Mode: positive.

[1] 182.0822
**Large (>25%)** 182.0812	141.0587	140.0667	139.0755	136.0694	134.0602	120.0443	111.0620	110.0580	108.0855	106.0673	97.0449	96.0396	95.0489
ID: Tentative composition C9H12NO3+. Much of the strong signal is not assigned to this ion. Elutes at 13.8 min.

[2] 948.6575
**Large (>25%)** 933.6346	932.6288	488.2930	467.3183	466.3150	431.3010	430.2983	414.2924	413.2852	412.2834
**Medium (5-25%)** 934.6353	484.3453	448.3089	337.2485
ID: [2M+NH4]+ of C26H43NO6; probably glycocholic acid, CC(CCC(=O)NCC(=O)O)C1CCC2C3C(O)CC4CC(O)CCC4(C)C3CC(O)C12C or a near isomer. This ion alone may not settle the call. Confidence 0.83. Elutes at 14.3 min.
Peak assignments: m/z 484.3453 C23H50NO9+; m/z 412.2834 C26H38NO3+

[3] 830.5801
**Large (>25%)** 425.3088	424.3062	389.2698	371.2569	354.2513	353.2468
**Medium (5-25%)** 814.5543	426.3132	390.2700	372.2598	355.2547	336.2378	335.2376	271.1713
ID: [2M+NH4]+ of C24H38O5; a weak lead is 3-alpha-7-beta-12-keto, CC(CCC(=O)O)C1CCC2C3C(O)CC4CC(O)CCC4(C)C3CC(=O)C12C or something close to it. This ion alone may not settle the call. Confidence 0.66. Elutes at 15.0 min.
Peak assignments: m/z 425.3088 C21H45O8+; m/z 424.3062 C24H42NO5+; m/z 371.2569 C24H35O3+; m/z 353.2468 C24H33O2+; m/z 336.2378 C16H34NO6+

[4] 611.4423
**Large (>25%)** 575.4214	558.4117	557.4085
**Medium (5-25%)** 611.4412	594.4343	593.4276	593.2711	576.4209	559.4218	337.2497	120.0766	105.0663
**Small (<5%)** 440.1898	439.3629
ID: Ion C37H59N2O5+, likely [M+H]+ of C37H58N2O5; structure open. Confidence 0.87. Elutes at 16.2 min.
Peak assignments: m/z 611.4412 precursor; m/z 593.4276 C37H57N2O4+ loss of H2O; m/z 575.4214 C37H55N2O3+ loss of 2 H2O; m/z 557.4085 C37H53N2O2+ loss of 3 H2O; m/z 105.0663 C3H9N2O2+
Chance of each structure for C37H58N2O5 [M+H]+: CC(CCC(=O)NCCCCCNC(=O)Cc1ccccc1)C1CCC2C3C(O)CC4CC(O)CCC4(C)C3CC(O)C12C (in silico) (0.15); Cc1ccc(C(=O)NCCCCCNC(=O)CCC(C)C2CCC3C4C(O)CC5CC(O)CCC5(C)C4CC(O)C23C)cc1 (in silico) (0.05); other (0.80)

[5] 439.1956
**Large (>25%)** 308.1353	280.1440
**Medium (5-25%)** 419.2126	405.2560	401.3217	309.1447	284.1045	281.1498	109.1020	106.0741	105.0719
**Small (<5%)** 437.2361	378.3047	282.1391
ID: Ion C23H27N4O5+, likely [M+H]+ of C23H26N4O5; structure open. A better scan would help confirm this. Confidence 0.75. Elutes at 16.3 min.
Peak assignments: m/z 280.1440 C17H18N3O+ loss of C6H9NO4; m/z 109.1020 C8H13+

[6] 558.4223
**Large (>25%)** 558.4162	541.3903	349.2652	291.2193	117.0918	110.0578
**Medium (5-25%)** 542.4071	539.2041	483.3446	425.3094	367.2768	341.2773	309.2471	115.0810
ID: Losses from the precursor: NH3 to 541.3903. Small ions: 117.0918 C6H13O2+. Elutes at 17.4 min.

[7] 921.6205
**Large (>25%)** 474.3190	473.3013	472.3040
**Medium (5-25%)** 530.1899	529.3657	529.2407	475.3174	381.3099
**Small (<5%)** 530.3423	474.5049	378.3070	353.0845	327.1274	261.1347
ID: Tentative composition C52H86N2NaO10+. A better scan would help confirm this. Confidence 0.83. Elutes at 17.4 min.
Peak assignments: m/z 474.5049 C33H64N+

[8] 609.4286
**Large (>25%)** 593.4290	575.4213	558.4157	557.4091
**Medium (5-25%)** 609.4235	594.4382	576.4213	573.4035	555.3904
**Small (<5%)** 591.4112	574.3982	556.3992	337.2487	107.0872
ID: Ion C37H57N2O5+, likely [M+H]+ of C37H56N2O5; structure open. Elutes at 17.9 min.

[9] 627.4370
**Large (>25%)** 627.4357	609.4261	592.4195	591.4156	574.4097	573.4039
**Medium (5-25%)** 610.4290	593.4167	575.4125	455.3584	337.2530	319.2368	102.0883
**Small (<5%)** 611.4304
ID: Tentative composition C37H59N2O6+. Confidence 0.64. Elutes at 17.9 min.
Peak assignments: m/z 627.4357 precursor; m/z 609.4261 C37H57N2O5+ loss of H2O; m/z 591.4156 C37H55N2O4+ loss of 2 H2O; m/z 573.4039 C37H53N2O3+ loss of 3 H2O; m/z 455.3584 C29H47N2O2+ loss of C8H12O4; m/z 337.2530 C24H33O+; m/z 319.2368 C19H31N2O2+

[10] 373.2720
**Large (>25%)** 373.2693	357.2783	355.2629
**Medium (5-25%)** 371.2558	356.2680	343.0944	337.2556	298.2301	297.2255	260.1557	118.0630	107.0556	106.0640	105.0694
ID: Tentative composition C24H37O3+. Elutes at 18.2 min.

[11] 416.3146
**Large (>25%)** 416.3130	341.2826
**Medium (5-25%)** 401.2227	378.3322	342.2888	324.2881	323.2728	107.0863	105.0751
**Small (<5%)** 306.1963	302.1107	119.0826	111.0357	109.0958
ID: Tentative composition C26H42NO3+. Likely class: Steroids and steroid derivatives. Confidence 0.87. Elutes at 18.9 min.
Peak assignments: m/z 416.3130 precursor; m/z 341.2826 C24H37O+ loss of C2H5NO2; m/z 324.2881 C20H38NO2+ loss of C6H4O; m/z 323.2728 C24H35+ loss of C2H7NO3; m/z 107.0863 C8H11+
Chance of each structure for C26H43NO4 [M+H-H2O]+: Glycolithocholic acid, CC(CCC(=O)NCC(=O)O)C1CCC2C3CCC4CC(O)CCC4(C)C3CCC12C (0.25); other (0.75)

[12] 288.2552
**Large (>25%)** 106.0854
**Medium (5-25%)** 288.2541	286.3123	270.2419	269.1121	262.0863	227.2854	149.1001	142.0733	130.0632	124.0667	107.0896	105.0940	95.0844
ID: Ion C16H34NO3+, likely [M+H]+ of C16H33NO3; structure open. Confidence 0.74. Elutes at 19.8 min.
Peak assignments: m/z 288.2541 precursor; m/z 270.2419 C16H32NO2+ loss of H2O; m/z 106.0854 C4H12NO2+ loss of C12H22O; m/z 95.0844 C7H11+ loss of C9H23NO3
Chance of each structure for C16H33NO3 [M+H]+: Lauryl diethanolamide, CCCCCCCCCCCC(=O)N(CCO)CCO (0.25); other (0.75)

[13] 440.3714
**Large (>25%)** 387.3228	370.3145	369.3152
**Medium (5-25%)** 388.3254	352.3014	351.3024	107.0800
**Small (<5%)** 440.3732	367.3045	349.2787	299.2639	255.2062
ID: [M+NH4]+ of C26H46O4; a weak lead is CC(CCC(C)(C)O)C1CCC2C3C(O)CC4CC(O)CCC4(C)C3CC(O)C12C or something close to it. Likely class: Steroids and steroid derivatives. Confidence 0.50. Elutes at 20.0 min.
Peak assignments: m/z 440.3732 precursor; m/z 387.3228 C26H43O2+ loss of 2 H2O + NH3; m/z 369.3152 C26H41O+ loss of H9NO3; m/z 352.3014 C25H38N+ loss of CH12O4; m/z 351.3024 C26H39+ loss of H11NO4
Chance of each structure for C26H46O4 [M+NH4]+: CC(CCC(C)(C)O)C1CCC2C3C(O)CC4CC(O)CCC4(C)C3CC(O)C12C (0.41); CCC(O)CCC(C)C1CCC2C3C(O)CC4CC(O)CCC4(C)C3CC(O)C12C (0.10); other (0.49)

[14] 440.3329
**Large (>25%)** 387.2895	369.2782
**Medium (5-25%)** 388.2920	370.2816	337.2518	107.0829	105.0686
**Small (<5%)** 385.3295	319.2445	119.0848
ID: [M+NH4]+ of C25H42O5; probably Cholic Acid, Methyl Ester, COC(=O)CCC(C)C1CCC2C3C(O)CC4CC(O)CCC4(C)C3CC(O)C12C or a near isomer. Likely class: Steroids and steroid derivatives. Confidence 0.74. Elutes at 20.3 min.
Peak assignments: m/z 387.2895 C25H39O3+ loss of 2 H2O + NH3; m/z 369.2782 C25H37O2+ loss of H9NO3; m/z 337.2518 C24H33O+ loss of CH13NO4; m/z 119.0848 C9H11+; m/z 105.0686 C8H9+
Chance of each structure for C25H42O5 [M+NH4]+: Homocholic acid, CC(CCCC(=O)O)C1CCC2C3C(O)CC4CC(O)CCC4(C)C3CC(O)C12C (0.07); 7-Methyl-cholic acid, CC(CCC(=O)O)C1CCC2C3C(CC(O)C12C)C1(C)CCC(O)CC1CC3(C)O (0.06); Cholic Acid, Methyl Ester, COC(=O)CCC(C)C1CCC2C3C(O)CC4CC(O)CCC4(C)C3CC(O)C12C (0.06); COC(=O)CCC(C)C1CC(O)C2C3C(O)CC4CC(O)CCC4(C)C3CCC12C (0.04); other (0.77)

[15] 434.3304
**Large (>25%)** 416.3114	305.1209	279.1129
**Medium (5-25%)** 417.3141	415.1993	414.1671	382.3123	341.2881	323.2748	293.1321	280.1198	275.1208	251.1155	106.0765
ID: Tentative composition C26H44NO4+. Elutes at 20.7 min.

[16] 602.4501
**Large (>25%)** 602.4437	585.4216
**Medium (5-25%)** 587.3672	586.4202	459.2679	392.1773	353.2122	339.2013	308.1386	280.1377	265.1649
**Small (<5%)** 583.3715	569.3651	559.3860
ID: Losses from the precursor: NH3 to 585.4216. Elutes at 21.5 min.

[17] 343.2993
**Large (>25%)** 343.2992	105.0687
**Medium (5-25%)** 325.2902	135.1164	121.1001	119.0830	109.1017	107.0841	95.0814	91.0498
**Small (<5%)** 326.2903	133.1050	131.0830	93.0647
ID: Tentative composition C24H39O+. Confidence 0.65. Elutes at 21.6 min.
Peak assignments: m/z 343.2992 precursor; m/z 325.2902 C24H37+ loss of H2O; m/z 135.1164 C10H15+; m/z 121.1001 C9H13+; m/z 109.1017 C8H13+; m/z 107.0841 C8H11+; m/z 105.0687 C8H9+

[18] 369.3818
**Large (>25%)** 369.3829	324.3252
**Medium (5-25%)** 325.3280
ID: [M+H]+ of C23H48N2O; probably Stearamidopropyl dimethylamine, CCCCCCCCCCCCCCCCCC(=O)NCCCN(C)C or a near isomer. Likely class: Fatty Acyls. Confidence 0.80. Elutes at 21.9 min.
Peak assignments: m/z 369.3829 precursor; m/z 324.3252 C21H42NO+ loss of C2H7N
Chance of each structure for C23H48N2O [M+H]+: Stearamidopropyl dimethylamine, CCCCCCCCCCCCCCCCCC(=O)NCCCN(C)C (0.80); other (0.20)

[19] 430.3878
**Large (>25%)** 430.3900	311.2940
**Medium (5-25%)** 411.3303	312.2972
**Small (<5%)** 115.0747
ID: [M]+ of C25H52NO4; a weak lead is bis(2-hydroxyethyl)-methyl-(2-octadecanoyloxyethyl)azanium, CCCCCCCCCCCCCCCCCC(=O)OCC[N+](C)(CCO)CCO or something close to it. Confidence 0.61. Elutes at 22.6 min.
Peak assignments: m/z 430.3900 precursor; m/z 311.2940 C20H39O2+ loss of C5H13NO2
Chance of each structure: bis(2-hydroxyethyl)-methyl-(2-octadecanoyloxyethyl)azanium, CCCCCCCCCCCCCCCCCC(=O)OCC[N+](C)(CCO)CCO as [M]+ (0.61); 2-(2-prop-2-enoxyethoxy)ethyl octadecanoate, C=CCOCCOCCOC(=O)CCCCCCCCCCCCCCCCC as [M+NH4]+ (0.04); 2-[2-[2-(methylamino)ethoxy]ethoxy]ethyl octadecanoate, CCCCCCCCCCCCCCCCCC(=O)OCCOCCOCCNC as [M+H]+ (0.03); other (0.32)

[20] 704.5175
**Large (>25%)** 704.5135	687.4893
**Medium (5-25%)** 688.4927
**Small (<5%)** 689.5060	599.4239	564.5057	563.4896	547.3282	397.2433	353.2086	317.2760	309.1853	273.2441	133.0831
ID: Ion C34H74NO13+, likely [M+NH4]+ of C34H70O13; structure open. Likely class: Organooxygen compounds. Confidence 0.90. Elutes at 23.1 min.
Peak assignments: m/z 704.5135 precursor; m/z 687.4893 C34H71O13+ loss of NH3; m/z 563.4896 C32H67O7+ loss of C2H7NO6; m/z 547.3282 C24H51O13+ loss of C10H23N; m/z 309.1853 C21H25O2+
Chance of each structure for C34H70O13 [M+NH4]+: CCCCCCCCCCOCCOCCOCCOCCOCCOCCOCCOCCOCCOCCOCCOCCO (0.53); other (0.47)

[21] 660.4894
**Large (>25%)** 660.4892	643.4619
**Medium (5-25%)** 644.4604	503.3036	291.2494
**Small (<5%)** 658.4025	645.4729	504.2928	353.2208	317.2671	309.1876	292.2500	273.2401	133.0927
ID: Tentative composition C32H70NO12+. Likely class: Organooxygen compounds. Confidence 0.80. Elutes at 23.2 min.
Peak assignments: m/z 660.4892 precursor; m/z 644.4604 C31H66NO12+ loss of CH4; m/z 643.4619 C32H67O12+ loss of NH3; m/z 503.3036 C22H47O12+ loss of C10H23N; m/z 317.2671 C18H37O4+; m/z 309.1876 C14H29O7+; m/z 291.2494 C16H35O4+; m/z 273.2401 C16H33O3+

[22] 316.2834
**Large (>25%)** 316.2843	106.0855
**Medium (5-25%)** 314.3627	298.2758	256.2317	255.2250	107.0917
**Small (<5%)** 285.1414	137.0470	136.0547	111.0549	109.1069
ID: The ion is C18H38NO3+. A better scan would help confirm this. Confidence 0.91. Elutes at 23.4 min.
Peak assignments: m/z 316.2843 precursor; m/z 298.2758 C18H36NO2+ loss of H2O; m/z 106.0855 C4H12NO2+
Chance of each structure for C18H37NO3 [M+H]+: N,N-bis(2-hydroxyethyl)tetradecanamide, CCCCCCCCCCCCCC(=O)N(CCO)CCO (0.11); other (0.89)

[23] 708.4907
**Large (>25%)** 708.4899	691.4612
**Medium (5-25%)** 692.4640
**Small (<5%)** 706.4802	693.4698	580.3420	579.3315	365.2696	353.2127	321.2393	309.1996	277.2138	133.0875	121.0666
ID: Tentative composition C36H70NO12+. Confidence 0.67. Elutes at 23.5 min.
Peak assignments: m/z 708.4899 precursor; m/z 691.4612 C36H67O12+ loss of NH3; m/z 579.3315 C28H51O12+ loss of C8H19N; m/z 321.2393 C20H33O3+; m/z 277.2138 C18H29O2+
Chance of each structure for C36H66O12 [M+NH4]+: Octoxynol-11, CC(C)(C)CC(C)(C)c1ccc(OCCOCCOCCOCCOCCOCCOCCOCCOCCOCCOCCO)cc1 (0.31); CCCCCCCCc1ccc(OCCOCCOCCOCCOCCOCCOCCOCCOCCOCCOCCO)cc1 (0.25); other (0.44)

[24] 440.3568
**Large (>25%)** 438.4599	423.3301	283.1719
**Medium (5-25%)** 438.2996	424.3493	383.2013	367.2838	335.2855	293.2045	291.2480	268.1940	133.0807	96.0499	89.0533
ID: Tentative composition C22H50NO7+. The call may need more than this one scan. Confidence 0.66. Elutes at 23.7 min.
Peak assignments: m/z 423.3301 C22H47O7+ loss of NH3; m/z 283.1719 C12H27O7+ loss of C10H23N
Chance of each structure for C22H46O7 [M+NH4]+: CCCCCCCCCCOCCOCCOCCOCCOCCOCCO (0.26); CCCCCCCCC(C)OCCOCCOCCOCCOCCOCCO (in silico) (0.03); CCCCCC(CCC)COCCOCCOCCOCCOCCOCCO (0.03); other (0.68)

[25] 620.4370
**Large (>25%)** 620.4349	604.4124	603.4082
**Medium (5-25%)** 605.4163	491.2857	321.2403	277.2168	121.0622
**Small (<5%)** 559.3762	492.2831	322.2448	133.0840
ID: [M+NH4]+ of C32H58O10; best candidate, uncertain: Igepal CA, CC(C)(C)CC(C)(C)c1ccc(OCCOCCOCCOCCOCCOCCOCCOCCOCCO)cc1. Confidence 0.52. Elutes at 23.7 min.
Peak assignments: m/z 620.4349 precursor; m/z 603.4082 C32H59O10+ loss of NH3; m/z 559.3762 C30H55O9+ loss of C2H7NO; m/z 492.2831 C23H42NO10+ loss of C9H20; m/z 491.2857 C24H43O10+ loss of C8H19N; m/z 321.2403 C20H33O3+; m/z 277.2168 C18H29O2+; m/z 133.0840 C6H13O3+
Chance of each structure for C32H58O10 [M+NH4]+: Igepal CA, CC(C)(C)CC(C)(C)c1ccc(OCCOCCOCCOCCOCCOCCOCCOCCOCCO)cc1 (0.52); other (0.48)

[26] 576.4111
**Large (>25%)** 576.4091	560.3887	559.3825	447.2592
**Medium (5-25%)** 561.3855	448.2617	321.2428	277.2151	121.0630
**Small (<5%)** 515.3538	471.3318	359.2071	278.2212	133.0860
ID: [M+NH4]+ of C30H54O9; best candidate, uncertain: Anapoe-X-114, CC(C)(C)CC(C)(C)c1ccc(OCCOCCOCCOCCOCCOCCOCCOCCO)cc1. Confidence 0.63. Elutes at 23.8 min.
Peak assignments: m/z 576.4091 precursor; m/z 559.3825 C30H55O9+ loss of NH3; m/z 515.3538 C28H51O8+ loss of C2H7NO; m/z 447.2592 C22H39O9+ loss of C8H19N; m/z 359.2071 C18H31O7+; m/z 277.2151 C18H29O2+; m/z 133.0860 C6H13O3+; m/z 121.0630 C8H9O+
Chance of each structure for C30H54O9 [M+NH4]+: Anapoe-X-114, CC(C)(C)CC(C)(C)c1ccc(OCCOCCOCCOCCOCCOCCOCCOCCO)cc1 (0.63); other (0.37)

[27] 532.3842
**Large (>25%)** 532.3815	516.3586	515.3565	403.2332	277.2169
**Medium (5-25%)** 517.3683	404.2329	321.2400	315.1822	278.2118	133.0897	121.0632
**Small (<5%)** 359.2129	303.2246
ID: [M+NH4]+ of C28H50O8; best candidate, uncertain: CC(C)(C)CC(C)(C)c1ccc(OCCOCCOCCOCCOCCOCCOCCO)cc1. Likely class: Benzene and substituted derivatives. Confidence 0.63. Elutes at 23.8 min.
Peak assignments: m/z 532.3815 precursor; m/z 515.3565 C28H51O8+ loss of NH3; m/z 403.2332 C20H35O8+ loss of C8H19N; m/z 278.2118 C17H28NO2+; m/z 277.2169 C18H29O2+; m/z 121.0632 C8H9O+
Chance of each structure for C28H50O8 [M+NH4]+: CC(C)(C)CC(C)(C)c1ccc(OCCOCCOCCOCCOCCOCCOCCO)cc1 (0.63); CCCCCC(C)(C)c1ccc(OCCOCCOCCOCCOCCOCCOCCO)cc1 (0.03); other (0.34)

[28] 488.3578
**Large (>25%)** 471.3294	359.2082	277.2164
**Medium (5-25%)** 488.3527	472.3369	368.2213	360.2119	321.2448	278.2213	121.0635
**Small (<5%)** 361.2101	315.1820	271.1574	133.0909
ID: [M+NH4]+ of C26H46O7, probably CC(C)(C)CC(C)(C)c1ccc(OCCOCCOCCOCCOCCOCCO)cc1. Likely class: Benzene and substituted derivatives. Confidence 0.72. Elutes at 23.9 min.
Peak assignments: m/z 488.3527 precursor; m/z 471.3294 C26H47O7+ loss of NH3; m/z 359.2082 C18H31O7+ (piece *c1ccc(OCCOCCOCCOCCOCCOCCO)cc1); m/z 315.1820 C16H27O6+ loss of C10H23NO; m/z 121.0635 C8H9O+
Chance of each structure for C26H46O7 [M+NH4]+: CC(C)(C)CC(C)(C)c1ccc(OCCOCCOCCOCCOCCOCCO)cc1 (0.72); other (0.28)

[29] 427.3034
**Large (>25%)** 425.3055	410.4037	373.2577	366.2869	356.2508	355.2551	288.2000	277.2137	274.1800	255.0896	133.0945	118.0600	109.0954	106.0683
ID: Tentative composition C24H43O6+. This ion alone may not settle the call. Much of the strong signal is not assigned to this ion. Elutes at 24.0 min.

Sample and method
Species: Bacillus tequilensis
Acquired on: micrOTOF-Q II
Study design: Marine bacteria isolated from Brazilian waters were grown in A1 liquid medium and extracted with ethyl acetate. The design compares different isolates against a medium-only control.
Preparation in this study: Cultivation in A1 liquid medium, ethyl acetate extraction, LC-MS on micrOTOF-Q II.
Extract: ethyl acetate
Medium: A1 liquid medium
Method: micrOTOF-Q II
Material: bacterial culture extract
Strain: BRB-191
Dataset: Marine Bacteria from Sao / Brazil
Keywords: Marine, Bacteria
